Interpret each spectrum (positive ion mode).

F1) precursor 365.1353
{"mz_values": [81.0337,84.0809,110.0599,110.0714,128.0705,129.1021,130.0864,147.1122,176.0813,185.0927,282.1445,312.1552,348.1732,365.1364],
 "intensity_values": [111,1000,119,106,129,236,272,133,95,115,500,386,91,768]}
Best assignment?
Fragments with one fitting formula: 147.1122 C6H15N2O2+, 130.0864 C6H12NO2+, 84.0809 C5H10N+, 81.0337 C5H5O+. Retention 0.2 min.

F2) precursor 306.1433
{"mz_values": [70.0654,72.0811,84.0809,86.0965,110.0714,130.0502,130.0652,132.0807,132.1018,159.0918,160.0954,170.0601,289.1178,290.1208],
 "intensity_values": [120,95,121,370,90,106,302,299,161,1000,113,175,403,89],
 "assignment": ["C4H8N+","C4H10N+","C5H10N+","C5H12N+","C5H8N3+","C5H8NO3+","C9H8N+","C9H10N+","C6H14NO2+","C10H11N2+","","C11H8NO+","C15H17N2O4+",""]}
Best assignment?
Likely formula C15H19N3O4 ([M+H]+, ion C15H20N3O4+). Retention 0.8 min.

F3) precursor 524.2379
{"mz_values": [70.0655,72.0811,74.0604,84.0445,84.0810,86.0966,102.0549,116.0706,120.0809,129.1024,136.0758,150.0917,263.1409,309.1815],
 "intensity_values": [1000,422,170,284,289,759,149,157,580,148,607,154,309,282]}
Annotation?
Fragments with one fitting formula: 150.0917 C9H12NO+, 136.0758 C8H10NO+, 129.1024 C6H13N2O+, 116.0706 C5H10NO2+, 102.0549 C4H8NO2+, 86.0966 C5H12N+, 84.0810 C5H10N+, 84.0445 C4H6NO+, 74.0604 C3H8NO+, 72.0811 C4H10N+, 70.0655 C4H8N+. Retention 1.3 min.

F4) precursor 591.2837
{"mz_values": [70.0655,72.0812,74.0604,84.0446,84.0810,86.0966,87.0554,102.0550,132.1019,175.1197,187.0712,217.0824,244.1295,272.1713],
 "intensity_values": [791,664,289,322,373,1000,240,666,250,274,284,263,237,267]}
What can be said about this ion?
Fragments with one fitting formula: 102.0550 C4H8NO2+, 87.0554 C3H7N2O+, 86.0966 C5H12N+, 84.0810 C5H10N+, 84.0446 C4H6NO+, 74.0604 C3H8NO+, 72.0812 C4H10N+, 70.0655 C4H8N+. Retention 1.5 min.

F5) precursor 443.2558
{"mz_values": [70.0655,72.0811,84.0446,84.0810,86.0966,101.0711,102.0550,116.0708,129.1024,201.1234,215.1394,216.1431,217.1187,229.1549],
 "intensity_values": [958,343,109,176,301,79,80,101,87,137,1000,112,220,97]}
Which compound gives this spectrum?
Fragments with one fitting formula: 129.1024 C6H13N2O+, 116.0708 C5H10NO2+, 102.0550 C4H8NO2+, 101.0711 C4H9N2O+, 86.0966 C5H12N+, 84.0810 C5H10N+, 84.0446 C4H6NO+, 72.0811 C4H10N+, 70.0655 C4H8N+. Retention 1.5 min.

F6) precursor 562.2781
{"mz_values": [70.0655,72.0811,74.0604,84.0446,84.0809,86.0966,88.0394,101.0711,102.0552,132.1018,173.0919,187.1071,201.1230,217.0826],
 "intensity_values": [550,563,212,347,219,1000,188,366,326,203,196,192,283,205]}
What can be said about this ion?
Fragments with one fitting formula: 173.0919 C7H13N2O3+, 102.0552 C4H8NO2+, 101.0711 C4H9N2O+, 88.0394 C3H6NO2+, 86.0966 C5H12N+, 84.0809 C5H10N+, 84.0446 C4H6NO+, 74.0604 C3H8NO+, 72.0811 C4H10N+, 70.0655 C4H8N+. Retention 1.5 min.

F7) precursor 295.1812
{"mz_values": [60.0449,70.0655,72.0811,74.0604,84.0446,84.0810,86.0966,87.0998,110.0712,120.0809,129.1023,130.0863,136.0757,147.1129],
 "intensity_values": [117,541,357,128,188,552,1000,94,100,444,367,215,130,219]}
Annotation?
Fragments with one fitting formula: 147.1129 C6H15N2O2+, 86.0966 C5H12N+, 84.0810 C5H10N+, 84.0446 C4H6NO+, 74.0604 C3H8NO+, 72.0811 C4H10N+, 70.0655 C4H8N+, 60.0449 C2H6NO+. Formula candidates: C19H23N2O+, score 0.20. Retention 1.6 min.

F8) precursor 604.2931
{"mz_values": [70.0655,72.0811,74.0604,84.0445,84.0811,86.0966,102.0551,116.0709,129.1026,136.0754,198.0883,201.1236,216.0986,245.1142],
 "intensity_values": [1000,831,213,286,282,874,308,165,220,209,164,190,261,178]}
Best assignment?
Fragments with one fitting formula: 129.1026 C6H13N2O+, 116.0709 C5H10NO2+, 102.0551 C4H8NO2+, 86.0966 C5H12N+, 84.0811 C5H10N+, 84.0445 C4H6NO+, 74.0604 C3H8NO+, 72.0811 C4H10N+, 70.0655 C4H8N+. Retention 1.6 min.

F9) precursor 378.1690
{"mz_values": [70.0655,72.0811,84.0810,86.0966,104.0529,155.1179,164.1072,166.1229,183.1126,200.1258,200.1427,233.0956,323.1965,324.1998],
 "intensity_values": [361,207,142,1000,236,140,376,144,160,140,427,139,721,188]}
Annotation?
Fragments with one fitting formula: 166.1229 C10H16NO+, 164.1072 C10H14NO+, 86.0966 C5H12N+, 84.0810 C5H10N+, 72.0811 C4H10N+, 70.0655 C4H8N+. Retention 1.7 min.

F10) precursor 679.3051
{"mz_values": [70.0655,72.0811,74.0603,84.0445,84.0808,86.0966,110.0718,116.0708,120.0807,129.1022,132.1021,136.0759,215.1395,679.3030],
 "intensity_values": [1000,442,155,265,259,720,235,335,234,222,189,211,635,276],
 "assignment": ["C4H8N+","C4H10N+","C3H8NO+","C4H6NO+","C5H10N+","C5H12N+","C5H8N3+","C5H10NO2+","","C6H13N2O+","C6H14NO2+","C8H10NO+","C10H19N2O3+","precursor"]}
Which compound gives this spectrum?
Likely formula C27H44N8O11 ([M+Na]+, ion C27H44N8NaO11+). Another ion of the same compound would help confirm this. Retention 1.7 min.

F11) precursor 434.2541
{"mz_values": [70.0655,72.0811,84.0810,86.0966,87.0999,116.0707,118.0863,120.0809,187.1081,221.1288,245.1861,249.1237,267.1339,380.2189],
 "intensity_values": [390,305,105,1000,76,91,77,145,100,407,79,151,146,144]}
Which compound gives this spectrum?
Fragments with one fitting formula: 118.0863 C5H12NO2+, 116.0707 C5H10NO2+, 86.0966 C5H12N+, 84.0810 C5H10N+, 72.0811 C4H10N+, 70.0655 C4H8N+. Retention 2.3 min.

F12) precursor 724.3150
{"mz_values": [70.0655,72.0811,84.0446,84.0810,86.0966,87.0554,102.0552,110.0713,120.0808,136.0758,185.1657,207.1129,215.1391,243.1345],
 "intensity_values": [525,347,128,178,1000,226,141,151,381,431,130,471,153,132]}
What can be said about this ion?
Fragments with one fitting formula: 110.0713 C5H8N3+, 102.0552 C4H8NO2+, 87.0554 C3H7N2O+, 86.0966 C5H12N+, 84.0810 C5H10N+, 84.0446 C4H6NO+, 72.0811 C4H10N+, 70.0655 C4H8N+. Retention 2.4 min.

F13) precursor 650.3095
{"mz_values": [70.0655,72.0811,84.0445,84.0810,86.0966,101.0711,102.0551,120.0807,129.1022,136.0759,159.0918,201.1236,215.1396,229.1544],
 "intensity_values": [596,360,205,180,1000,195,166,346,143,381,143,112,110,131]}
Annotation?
Fragments with one fitting formula: 159.0918 C10H11N2+, 136.0759 C8H10NO+, 102.0551 C4H8NO2+, 101.0711 C4H9N2O+, 86.0966 C5H12N+, 84.0810 C5H10N+, 84.0445 C4H6NO+, 72.0811 C4H10N+, 70.0655 C4H8N+. Retention 2.5 min.

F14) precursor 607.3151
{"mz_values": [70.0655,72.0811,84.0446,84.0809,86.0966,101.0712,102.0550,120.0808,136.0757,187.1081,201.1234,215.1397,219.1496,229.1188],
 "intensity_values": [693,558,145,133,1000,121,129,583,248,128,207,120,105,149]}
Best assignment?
Fragments with one fitting formula: 102.0550 C4H8NO2+, 101.0712 C4H9N2O+, 86.0966 C5H12N+, 84.0809 C5H10N+, 84.0446 C4H6NO+, 72.0811 C4H10N+, 70.0655 C4H8N+. Retention 2.5 min.

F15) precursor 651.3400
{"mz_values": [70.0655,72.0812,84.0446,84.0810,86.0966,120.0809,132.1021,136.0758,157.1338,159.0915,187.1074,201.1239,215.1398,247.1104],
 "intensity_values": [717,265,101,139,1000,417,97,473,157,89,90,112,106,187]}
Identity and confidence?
Fragments with one fitting formula: 159.0915 C10H11N2+, 157.1338 C8H17N2O+, 132.1021 C6H14NO2+, 86.0966 C5H12N+, 84.0810 C5H10N+, 84.0446 C4H6NO+, 72.0812 C4H10N+, 70.0655 C4H8N+. Retention 2.7 min.

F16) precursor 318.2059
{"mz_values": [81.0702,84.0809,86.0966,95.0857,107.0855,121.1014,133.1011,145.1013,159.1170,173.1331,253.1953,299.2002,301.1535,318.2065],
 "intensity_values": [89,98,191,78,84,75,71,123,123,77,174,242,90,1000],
 "assignment": ["C6H9+","C5H10N+","C5H12N+","C7H11+","C8H11+","C9H13+","C10H13+","C11H13+","C12H15+","C13H17+","","","","precursor"]}
What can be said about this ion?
Ion formula probably C19H28NO3+. This spectrum alone may not be enough to confirm it. Retention 2.9 min.

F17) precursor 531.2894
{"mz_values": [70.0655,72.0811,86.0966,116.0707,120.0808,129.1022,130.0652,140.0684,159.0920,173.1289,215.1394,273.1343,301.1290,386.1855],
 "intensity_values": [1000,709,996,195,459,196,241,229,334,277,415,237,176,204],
 "assignment": ["C4H8N+","C4H10N+","C5H12N+","C5H10NO2+","","C6H13N2O+","C9H8N+","C5H8N4O+•","C10H11N2+","C8H17N2O2+","C10H19N2O3+","","C15H17N4O3+","C24H24N3O2+"]}
Identity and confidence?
Ion formula probably C26H39N6O6+. A better scan would help confirm this. Retention 3.0 min.

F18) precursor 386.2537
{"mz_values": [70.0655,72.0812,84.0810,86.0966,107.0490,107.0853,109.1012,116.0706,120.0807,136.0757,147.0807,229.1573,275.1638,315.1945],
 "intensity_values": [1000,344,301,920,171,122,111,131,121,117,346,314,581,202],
 "assignment": ["","","","","C7H7O+","C8H11+","C8H13+","","","","C10H11O+","","C17H23O3+","C20H27O3+"]}
What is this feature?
Ion formula probably C20H36NO6+. This spectrum alone may not be enough to confirm it. Retention 3.0 min.

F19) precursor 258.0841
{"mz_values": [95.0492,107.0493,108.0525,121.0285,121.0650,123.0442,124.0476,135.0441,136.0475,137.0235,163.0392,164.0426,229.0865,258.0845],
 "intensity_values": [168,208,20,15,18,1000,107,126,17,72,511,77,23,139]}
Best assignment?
[M+H]+ of C15H12O4; best candidate, uncertain: Dihydrodaidzein, O=C1c2ccc(O)cc2OCC1c1ccc(O)cc1. What was isolated is the M+1 isotope of that ion. Retention 3.1 min.

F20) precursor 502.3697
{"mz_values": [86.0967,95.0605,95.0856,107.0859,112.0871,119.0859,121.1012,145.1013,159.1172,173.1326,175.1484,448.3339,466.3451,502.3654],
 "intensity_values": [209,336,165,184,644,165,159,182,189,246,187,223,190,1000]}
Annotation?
Fragments with one fitting formula: 173.1326 C13H17+, 159.1172 C12H15+, 145.1013 C11H13+, 121.1012 C9H13+, 119.0859 C9H11+, 107.0859 C8H11+, 95.0856 C7H11+, 95.0605 C5H7N2+, 86.0967 C5H12N+. Retention 3.5 min.

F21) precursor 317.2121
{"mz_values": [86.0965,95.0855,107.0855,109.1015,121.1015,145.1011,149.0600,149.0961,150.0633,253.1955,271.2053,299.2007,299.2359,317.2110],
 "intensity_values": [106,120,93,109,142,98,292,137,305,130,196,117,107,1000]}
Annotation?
Mass differences fit H2O to 299.2007, CH2O2 + H2O to 253.1955. Fragments with one fitting formula: 145.1011 C11H13+, 121.1015 C9H13+, 109.1015 C8H13+, 107.0855 C8H11+, 95.0855 C7H11+, 86.0965 C5H12N+. Retention 3.5 min.

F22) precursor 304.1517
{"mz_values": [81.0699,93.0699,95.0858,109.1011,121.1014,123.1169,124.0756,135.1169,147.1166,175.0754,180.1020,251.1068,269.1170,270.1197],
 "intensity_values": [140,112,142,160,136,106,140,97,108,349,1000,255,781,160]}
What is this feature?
Fragments with one fitting formula: 147.1166 C11H15+, 135.1169 C10H15+, 123.1169 C9H15+, 121.1014 C9H13+, 109.1011 C8H13+, 95.0858 C7H11+, 93.0699 C7H9+, 81.0699 C6H9+. Retention 3.6 min.

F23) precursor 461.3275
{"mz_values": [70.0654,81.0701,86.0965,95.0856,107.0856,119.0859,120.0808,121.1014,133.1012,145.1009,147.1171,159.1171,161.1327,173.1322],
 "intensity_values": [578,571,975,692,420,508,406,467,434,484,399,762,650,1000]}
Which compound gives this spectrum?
Fragments with one fitting formula: 173.1322 C13H17+, 161.1327 C12H17+, 159.1171 C12H15+, 147.1171 C11H15+, 145.1009 C11H13+, 133.1012 C10H13+, 121.1014 C9H13+, 119.0859 C9H11+, 107.0856 C8H11+, 95.0856 C7H11+, 86.0965 C5H12N+, 81.0701 C6H9+, 70.0654 C4H8N+. Formula candidates: C29H41N4O+, score 0.49. Retention 3.6 min.

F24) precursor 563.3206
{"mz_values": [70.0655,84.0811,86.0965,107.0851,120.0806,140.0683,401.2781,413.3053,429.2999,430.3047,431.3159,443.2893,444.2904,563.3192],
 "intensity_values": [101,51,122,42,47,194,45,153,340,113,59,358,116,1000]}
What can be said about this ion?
Fragments with one fitting formula: 107.0851 C8H11+, 86.0965 C5H12N+, 84.0811 C5H10N+, 70.0655 C4H8N+. Retention 3.8 min.

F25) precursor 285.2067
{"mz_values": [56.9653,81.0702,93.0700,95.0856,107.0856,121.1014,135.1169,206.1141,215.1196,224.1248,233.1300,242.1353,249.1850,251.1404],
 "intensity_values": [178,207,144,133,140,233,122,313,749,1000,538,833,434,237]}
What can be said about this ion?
Ion formula probably C16H29O4+. Much of the strong signal is not assigned to this ion. Retention 3.9 min.

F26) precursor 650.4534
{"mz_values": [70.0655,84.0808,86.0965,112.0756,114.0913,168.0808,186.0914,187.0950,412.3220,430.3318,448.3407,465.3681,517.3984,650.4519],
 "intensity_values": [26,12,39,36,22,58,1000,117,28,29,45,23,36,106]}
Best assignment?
Formula candidates: C39H60N3O5+, score 0.12. Retention 4.0 min.

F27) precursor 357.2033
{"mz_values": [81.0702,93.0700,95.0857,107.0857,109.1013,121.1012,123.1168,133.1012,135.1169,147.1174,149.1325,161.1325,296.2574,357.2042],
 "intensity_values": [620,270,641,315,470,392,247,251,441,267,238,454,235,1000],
 "assignment": ["C6H9+","C7H9+","C7H11+","C8H11+","C8H13+","C9H13+","C9H15+","C10H13+","C10H15+","C11H15+","C11H17+","C12H17+","","precursor"]}
Annotation?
Likely formula C20H30O4 ([M+Na]+, ion C20H30NaO4+). Retention 4.2 min.

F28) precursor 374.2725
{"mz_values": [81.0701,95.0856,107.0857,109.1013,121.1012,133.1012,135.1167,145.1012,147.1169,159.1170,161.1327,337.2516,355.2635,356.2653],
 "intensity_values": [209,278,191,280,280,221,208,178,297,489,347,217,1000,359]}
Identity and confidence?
Fragments with one fitting formula: 161.1327 C12H17+, 159.1170 C12H15+, 147.1169 C11H15+, 145.1012 C11H13+, 135.1167 C10H15+, 133.1012 C10H13+, 121.1012 C9H13+, 109.1013 C8H13+, 107.0857 C8H11+, 95.0856 C7H11+, 81.0701 C6H9+. Retention 4.2 min.

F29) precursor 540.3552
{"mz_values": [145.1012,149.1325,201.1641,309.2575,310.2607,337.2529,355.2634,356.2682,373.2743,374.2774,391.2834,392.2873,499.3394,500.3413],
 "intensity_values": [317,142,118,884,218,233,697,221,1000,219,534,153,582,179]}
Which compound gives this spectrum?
Fragments with one fitting formula: 149.1325 C11H17+, 145.1012 C11H13+. Retention 4.2 min.

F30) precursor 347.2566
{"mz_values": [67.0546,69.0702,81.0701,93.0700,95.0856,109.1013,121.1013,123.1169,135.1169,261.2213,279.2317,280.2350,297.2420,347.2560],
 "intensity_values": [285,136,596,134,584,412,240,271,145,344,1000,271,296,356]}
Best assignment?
Fragments with one fitting formula: 135.1169 C10H15+, 123.1169 C9H15+, 121.1013 C9H13+, 109.1013 C8H13+, 95.0856 C7H11+, 93.0700 C7H9+, 81.0701 C6H9+, 69.0702 C5H9+, 67.0546 C5H7+. Formula candidates: C22H35O3+, score 0.39. Retention 5.1 min.

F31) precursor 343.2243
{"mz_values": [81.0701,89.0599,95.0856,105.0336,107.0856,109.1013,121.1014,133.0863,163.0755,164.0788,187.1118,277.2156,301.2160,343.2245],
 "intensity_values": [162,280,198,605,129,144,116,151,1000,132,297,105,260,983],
 "assignment": ["C6H9+","","C7H11+","C7H5O+","C8H11+","C8H13+","C9H13+","","C10H11O2+","","C13H15O+","C18H29O2+","C20H29O2+","precursor"]}
Which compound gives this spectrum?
Ion formula probably C20H32NaO3+. Retention 5.2 min.

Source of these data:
Sample origin: Mus musculus
Acquired on: Q Exactive
Strain: C57BL/6N
Material: feces
Method: C18 UHPLC, Q Exactive, positive mode
Project: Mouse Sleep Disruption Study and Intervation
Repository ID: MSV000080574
